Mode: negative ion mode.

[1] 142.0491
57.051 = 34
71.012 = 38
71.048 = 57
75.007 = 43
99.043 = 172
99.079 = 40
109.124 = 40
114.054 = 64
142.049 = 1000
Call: Mass differences fit CO to 114.054, HNCO to 99.043. No formula scored well. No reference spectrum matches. Observed at 516 s. Energy setting: 30.

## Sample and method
Source: Homo sapiens
Preparation in this study: Cell extracts dried and redissolved in 50% acetonitrile; UPLC HSS T3 column, water/acetonitrile with 0.1% formic acid gradient; Q-Exactive Plus, positive and negative ESI separately, m/z 70-1050.
Run details: method: negative mode, HSS T3 reversed phase; treatment: nicotinamide 10 mM for 6 h, then pyruvate deprivation; strain: RKO; material: colorectal cancer cells; time: 72 h pyruvate deprivation; genotype: wild type (negative control shRNA)
Dataset: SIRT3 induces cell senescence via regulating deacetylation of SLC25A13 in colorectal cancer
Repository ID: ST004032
